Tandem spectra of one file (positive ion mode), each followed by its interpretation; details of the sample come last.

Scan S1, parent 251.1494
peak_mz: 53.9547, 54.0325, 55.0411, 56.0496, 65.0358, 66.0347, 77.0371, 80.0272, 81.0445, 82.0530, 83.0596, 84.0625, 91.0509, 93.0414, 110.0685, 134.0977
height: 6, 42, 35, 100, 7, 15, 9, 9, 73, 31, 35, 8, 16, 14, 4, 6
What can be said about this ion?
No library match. Candidate ion formulas, none certain: C12H19N4O2+, score 0.25. Fragments with one fitting formula: 66.0347 C4H4N+, 56.0496 C3H6N+, 54.0325 C3H4N+. Eluted at 0.6 min.

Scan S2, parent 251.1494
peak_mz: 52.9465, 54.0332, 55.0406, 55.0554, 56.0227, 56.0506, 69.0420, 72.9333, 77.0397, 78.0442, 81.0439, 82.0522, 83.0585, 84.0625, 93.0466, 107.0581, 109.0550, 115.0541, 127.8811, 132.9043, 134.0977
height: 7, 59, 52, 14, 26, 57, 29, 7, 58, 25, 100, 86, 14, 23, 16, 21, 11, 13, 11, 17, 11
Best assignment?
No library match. Candidate ion formulas, none certain: C12H19N4O2+, score 0.16. Fragments with one fitting formula: 115.0541 C9H7+, 56.0506 C3H6N+, 55.0554 C4H7+, 54.0332 C3H4N+. Eluted at 0.6 min.

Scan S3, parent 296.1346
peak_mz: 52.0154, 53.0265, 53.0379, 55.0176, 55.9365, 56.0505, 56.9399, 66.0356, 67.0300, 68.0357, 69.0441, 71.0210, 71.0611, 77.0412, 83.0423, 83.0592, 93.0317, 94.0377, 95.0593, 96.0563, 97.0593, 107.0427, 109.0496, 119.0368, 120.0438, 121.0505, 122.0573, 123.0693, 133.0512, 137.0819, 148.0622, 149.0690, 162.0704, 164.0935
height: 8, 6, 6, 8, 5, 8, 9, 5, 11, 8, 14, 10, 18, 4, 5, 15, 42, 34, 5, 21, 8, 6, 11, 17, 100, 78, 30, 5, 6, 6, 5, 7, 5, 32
assignment: -, -, C4H5+, C3H3O+, -, C3H6N+, -, -, C3H3N2+, -, C3H5N2+, -, C3H7N2+, -, -, C4H7N2+, -, -, C5H7N2+, C4H6N3+, -, -, -, -, C7H6NO+, -, -, -, C6H5N4+, -, C6H6N5+, -, -, C7H10N5+ (piece *n1cnc2c(N(C)C)ncnc21)
Annotation?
[M+H]+ of C12H17N5O4, probably N6,N6-Dimethyladenosine, CN(C)c1ncnc2c1ncn2C1OC(CO)C(O)C1O. (p = 0.74). Eluted at 0.7 min.
Structure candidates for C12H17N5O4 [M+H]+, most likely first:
N6,N6-Dimethyladenosine, CN(C)c1ncnc2c1ncn2C1OC(CO)C(O)C1O (74%)
none of these (26%)

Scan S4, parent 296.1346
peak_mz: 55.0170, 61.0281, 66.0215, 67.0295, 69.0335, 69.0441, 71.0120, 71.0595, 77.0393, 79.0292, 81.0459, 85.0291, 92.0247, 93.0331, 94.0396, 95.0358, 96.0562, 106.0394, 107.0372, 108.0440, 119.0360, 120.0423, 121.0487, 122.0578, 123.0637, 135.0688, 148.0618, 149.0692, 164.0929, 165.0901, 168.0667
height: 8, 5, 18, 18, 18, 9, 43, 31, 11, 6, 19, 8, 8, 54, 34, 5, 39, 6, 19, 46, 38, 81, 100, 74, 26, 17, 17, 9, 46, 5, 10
assignment: C3H3O+, C2H5O2+, -, C3H3N2+, C4H5O+, C3H5N2+, C3H3O2+, C3H7N2+, C6H5+, C4H3N2+, C4H5N2+, C4H5O2+, C4H2N3+, C6H5O+, C4H4N3+, -, C4H6N3+, C5H4N3+, -, C6H6NO+, -, -, C4H9O4+, -, -, -, C6H6N5+, -, C7H10N5+ (piece *n1cnc2c(N(C)C)ncnc21), -, -
Best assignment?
[M+H]+ of C12H17N5O4, probably N6,N6-Dimethyladenosine, CN(C)c1ncnc2c1ncn2C1OC(CO)C(O)C1O. (p = 0.76). Eluted at 0.7 min.
Structure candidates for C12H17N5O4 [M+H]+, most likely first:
N6,N6-Dimethyladenosine, CN(C)c1ncnc2c1ncn2C1OC(CO)C(O)C1O (76%)
none of these (24%)

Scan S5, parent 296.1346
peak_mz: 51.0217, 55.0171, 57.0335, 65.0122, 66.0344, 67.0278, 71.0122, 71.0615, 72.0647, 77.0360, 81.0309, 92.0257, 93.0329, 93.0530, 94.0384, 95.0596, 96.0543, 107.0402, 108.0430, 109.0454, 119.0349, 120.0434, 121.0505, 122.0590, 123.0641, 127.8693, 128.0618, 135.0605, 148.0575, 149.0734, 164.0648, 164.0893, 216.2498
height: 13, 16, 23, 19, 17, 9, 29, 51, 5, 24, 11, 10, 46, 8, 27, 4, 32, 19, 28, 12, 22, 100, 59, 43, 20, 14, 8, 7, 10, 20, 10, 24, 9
assignment: C4H3+, C3H3O+, C3H5O+, C3HN2+, C4H4N+, C3H3N2+, C3H3O2+, C3H7N2+, -, -, -, -, C6H5O+, -, C4H4N3+, C5H7N2+, C4H6N3+, -, C6H6NO+, -, -, C7H6NO+, -, C7H8NO+, -, -, -, -, -, -, C4H10N3O4+, -, -
What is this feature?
[M+H]+ of C12H17N5O4, probably N6,N6-Dimethyladenosine, CN(C)c1ncnc2c1ncn2C1OC(CO)C(O)C1O. (p = 0.74). Eluted at 0.7 min.
Structure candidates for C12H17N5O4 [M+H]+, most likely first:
N6,N6-Dimethyladenosine, CN(C)c1ncnc2c1ncn2C1OC(CO)C(O)C1O (74%)
none of these (26%)

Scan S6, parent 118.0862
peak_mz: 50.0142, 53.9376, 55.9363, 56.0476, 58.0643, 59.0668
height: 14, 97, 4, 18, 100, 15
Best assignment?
The ion is C5H12NO2+. Much of the strong signal is not assigned to this ion. Eluted at 0.7 min.

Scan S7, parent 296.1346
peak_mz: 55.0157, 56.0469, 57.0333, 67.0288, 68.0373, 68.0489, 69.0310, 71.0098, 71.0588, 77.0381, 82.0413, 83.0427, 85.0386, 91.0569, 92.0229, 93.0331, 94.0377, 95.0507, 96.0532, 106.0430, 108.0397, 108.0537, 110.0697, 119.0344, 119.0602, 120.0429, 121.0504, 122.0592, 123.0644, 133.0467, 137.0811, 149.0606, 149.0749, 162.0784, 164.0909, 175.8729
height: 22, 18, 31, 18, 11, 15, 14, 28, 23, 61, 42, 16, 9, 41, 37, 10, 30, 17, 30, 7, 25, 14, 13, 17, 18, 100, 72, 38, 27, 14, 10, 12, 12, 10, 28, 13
assignment: -, -, C3H5O+, C3H3N2+, -, C4H6N+, -, -, C3H7N2+, C6H5+, -, -, C3H5N2O+, -, C4H2N3+, C6H5O+, -, -, -, -, -, C5H6N3+, C5H8N3+, -, C7H7N2+, -, -, C7H8NO+, C4H11O4+, -, -, C9H9O2+, -, -, -, -
What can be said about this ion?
[M+H]+ of C12H17N5O4, probably N6,N6-Dimethyladenosine, CN(C)c1ncnc2c1ncn2C1OC(CO)C(O)C1O. (p = 0.79). Eluted at 0.7 min.
Structure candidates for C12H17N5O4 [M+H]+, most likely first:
N6,N6-Dimethyladenosine, CN(C)c1ncnc2c1ncn2C1OC(CO)C(O)C1O (79%)
none of these (21%)

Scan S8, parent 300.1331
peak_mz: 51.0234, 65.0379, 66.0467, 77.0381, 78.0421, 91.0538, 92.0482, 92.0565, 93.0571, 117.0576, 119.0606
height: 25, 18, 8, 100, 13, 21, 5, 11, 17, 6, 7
assignment: C4H3+, C5H5+, -, C6H5+, -, C7H7+, C6H6N+, -, -, -, C7H7N2+
Best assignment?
Likely formula C16H17N3O3 ([M+H]+, ion C16H18N3O3+). (p = 0.77). Eluted at 0.8 min.

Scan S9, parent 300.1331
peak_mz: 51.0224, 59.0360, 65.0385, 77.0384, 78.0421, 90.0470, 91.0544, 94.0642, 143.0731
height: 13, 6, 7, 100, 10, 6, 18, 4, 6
assignment: C4H3+, -, C5H5+, C6H5+, -, -, C7H7+, C6H8N+, -
Annotation?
Likely formula C16H17N3O3 ([M+H]+, ion C16H18N3O3+). (p = 0.76). Eluted at 0.8 min.

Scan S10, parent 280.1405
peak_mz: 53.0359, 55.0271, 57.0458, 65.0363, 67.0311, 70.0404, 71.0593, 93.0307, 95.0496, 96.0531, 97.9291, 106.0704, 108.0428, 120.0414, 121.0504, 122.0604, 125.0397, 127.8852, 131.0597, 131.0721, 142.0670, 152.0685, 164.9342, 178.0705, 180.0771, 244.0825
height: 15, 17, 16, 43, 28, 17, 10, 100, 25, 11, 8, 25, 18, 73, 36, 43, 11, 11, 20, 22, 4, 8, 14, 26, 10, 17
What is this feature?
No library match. Candidate ion formulas, none certain: C12H18N5O3+, score 0.12. Fragments with one fitting formula: 71.0593 C3H7N2+, 57.0458 C2H5N2+. Eluted at 0.8 min.

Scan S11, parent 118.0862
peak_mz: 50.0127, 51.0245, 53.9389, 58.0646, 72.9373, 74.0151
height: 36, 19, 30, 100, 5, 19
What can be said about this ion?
Best ion formula, uncertain: C5H12NO2+. A better scan would help confirm this. Much of the strong signal is not assigned to this ion. Eluted at 0.9 min.

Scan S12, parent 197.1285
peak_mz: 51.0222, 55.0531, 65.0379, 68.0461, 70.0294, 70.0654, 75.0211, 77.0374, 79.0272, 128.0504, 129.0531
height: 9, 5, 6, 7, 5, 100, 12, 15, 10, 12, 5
assignment: C4H3+, C4H7+, C5H5+, -, C3H4NO+, C4H8N+, -, C6H5+, C4H3N2+, -, -
Best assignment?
Likely formula C10H16N2O2 ([M+H]+, ion C10H17N2O2+). (p = 0.74). Eluted at 0.9 min.

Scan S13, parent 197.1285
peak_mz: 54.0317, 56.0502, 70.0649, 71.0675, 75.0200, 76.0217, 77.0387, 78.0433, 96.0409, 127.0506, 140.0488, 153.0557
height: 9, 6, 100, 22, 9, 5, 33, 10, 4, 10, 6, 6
assignment: -, C3H6N+, C4H8N+, -, -, -, C6H5+, -, -, C5H7N2O2+, -, -
Annotation?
Best ion formula, uncertain: C10H17N2O2+. (p = 0.57). Eluted at 0.9 min.

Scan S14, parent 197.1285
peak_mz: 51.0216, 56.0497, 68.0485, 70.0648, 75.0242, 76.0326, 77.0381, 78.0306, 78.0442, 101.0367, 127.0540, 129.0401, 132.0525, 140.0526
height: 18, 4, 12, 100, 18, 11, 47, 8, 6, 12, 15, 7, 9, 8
assignment: C4H3+, C3H6N+, C4H6N+, C4H8N+, -, -, C6H5+, -, -, C8H5+, -, -, -, -
Best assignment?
Best ion formula, uncertain: C10H17N2O2+. (p = 0.57). Eluted at 1.0 min.

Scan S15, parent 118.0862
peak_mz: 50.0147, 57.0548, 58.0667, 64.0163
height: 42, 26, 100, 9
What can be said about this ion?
The ion is C5H12NO2+. Much of the strong signal is not assigned to this ion. Eluted at 1.0 min.

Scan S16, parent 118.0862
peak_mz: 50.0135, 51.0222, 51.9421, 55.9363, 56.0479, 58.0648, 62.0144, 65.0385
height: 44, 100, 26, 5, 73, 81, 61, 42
assignment: -, C4H3+, -, -, C3H6N+, C3H8N+, -, C5H5+
Best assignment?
Best ion formula, uncertain: C5H12NO2+. (p = 0.64). Eluted at 1.0 min.

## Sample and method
Organism: Antarctic bacteria
Mass spectrometer: Agilent QTOF
Preparation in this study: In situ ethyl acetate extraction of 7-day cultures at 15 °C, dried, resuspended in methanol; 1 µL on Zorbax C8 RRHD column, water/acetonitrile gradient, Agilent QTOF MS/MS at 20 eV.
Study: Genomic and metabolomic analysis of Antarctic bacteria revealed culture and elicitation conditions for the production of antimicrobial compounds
Tags: Metabolome, Antarctic, Bacteria
